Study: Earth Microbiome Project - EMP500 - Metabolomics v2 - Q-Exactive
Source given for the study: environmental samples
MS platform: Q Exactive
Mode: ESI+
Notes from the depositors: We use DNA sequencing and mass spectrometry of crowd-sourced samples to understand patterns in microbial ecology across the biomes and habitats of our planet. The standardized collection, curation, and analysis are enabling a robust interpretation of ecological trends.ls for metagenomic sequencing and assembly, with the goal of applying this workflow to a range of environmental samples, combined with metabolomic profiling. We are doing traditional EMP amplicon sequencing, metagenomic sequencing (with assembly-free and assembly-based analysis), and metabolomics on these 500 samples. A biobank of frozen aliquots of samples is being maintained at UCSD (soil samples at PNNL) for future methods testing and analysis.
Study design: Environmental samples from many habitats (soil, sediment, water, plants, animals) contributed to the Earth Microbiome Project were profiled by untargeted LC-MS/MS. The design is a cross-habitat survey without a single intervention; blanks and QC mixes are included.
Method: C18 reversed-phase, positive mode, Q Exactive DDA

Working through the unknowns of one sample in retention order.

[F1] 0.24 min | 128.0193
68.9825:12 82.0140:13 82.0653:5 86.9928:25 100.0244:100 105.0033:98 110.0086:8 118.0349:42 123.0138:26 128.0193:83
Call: Likely magnesium adduct ion: MgC3H6NO3+.

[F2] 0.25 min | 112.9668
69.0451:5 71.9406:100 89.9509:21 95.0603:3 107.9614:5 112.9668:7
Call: Reads as inorganic or metal-containing ion. A better scan would help confirm this.

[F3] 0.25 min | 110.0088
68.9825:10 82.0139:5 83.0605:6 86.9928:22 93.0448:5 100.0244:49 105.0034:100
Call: Likely magnesium adduct ion: MgC3H4NO2+.

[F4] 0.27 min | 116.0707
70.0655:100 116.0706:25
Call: Likely formula C5H9NO2 ([M+H]+, ion C5H10NO2+). Class: Carboxylic acids and derivatives. A better scan would help confirm this.
Structure candidates for C5H9NO2 [M+H]+, most likely first: Proline, O=C(O)C1CCCN1 (0.34); Allylglycine, C=CCC(N)C(=O)O (0.03); other (0.63)
Peak assignments: m/z 70.0655 C4H8N+ (CH2O2 lost); m/z 116.0706 C5H10NO2+ (precursor)

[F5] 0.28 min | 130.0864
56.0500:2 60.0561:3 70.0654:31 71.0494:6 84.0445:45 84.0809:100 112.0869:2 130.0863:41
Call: Tentatively Pipecolic acid, O=C(O)C1CCCCN1 (C6H11NO2, [M+H]+). Class: Carboxylic acids and derivatives.
Structure candidates for C6H11NO2 [M+H]+, most likely first: Pipecolic acid, O=C(O)C1CCCCN1 (0.69); other (0.31)
Peak assignments: m/z 70.0654 C4H8N+ (C2H4O2 lost); m/z 71.0494 C4H7O+ (C2H5NO lost); m/z 84.0445 C4H6NO+ (C2H6O lost); m/z 84.0809 C5H10N+ (CH2O2 lost); m/z 130.0863 C6H12NO2+ (precursor)

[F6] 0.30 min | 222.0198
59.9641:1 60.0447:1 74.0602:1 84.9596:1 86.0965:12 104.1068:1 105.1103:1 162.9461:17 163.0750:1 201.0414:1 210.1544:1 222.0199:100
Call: Likely choline sulfate, C[N+](C)(C)CCOS(=O)(=O)[O-] (C5H13NO4S, [M+K]+).
Structure candidates for C5H13NO4S [M+K]+, most likely first: choline sulfate, C[N+](C)(C)CCOS(=O)(=O)[O-] (0.74); other (0.26)
Peak assignments: m/z 74.0602 C3H8NO+; m/z 86.0965 C5H12N+; m/z 162.9461 C2H4KO4S+ (C3H9N lost); m/z 222.0199 C5H13KNO4S+ (precursor)

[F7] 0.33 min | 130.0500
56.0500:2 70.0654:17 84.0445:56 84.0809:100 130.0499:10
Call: The ion is C5H8NO3+.

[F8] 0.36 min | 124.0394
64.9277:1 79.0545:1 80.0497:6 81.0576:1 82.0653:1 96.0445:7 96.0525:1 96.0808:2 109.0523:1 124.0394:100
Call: Likely formula C6H5NO2 ([M+H]+, ion C6H6NO2+). Class: Pyridines and derivatives.
Structure candidates for C6H5NO2 [M+H]+, most likely first: nicotinic acid, O=C(O)c1cccnc1 (0.45); Isonicotinic acid, O=C(O)c1ccncc1 (0.05); other (0.50)
Peak assignments: m/z 80.0497 C5H6N+ (CO2 lost); m/z 96.0445 C5H6NO+ (CO lost); m/z 124.0394 C6H6NO2+ (precursor)
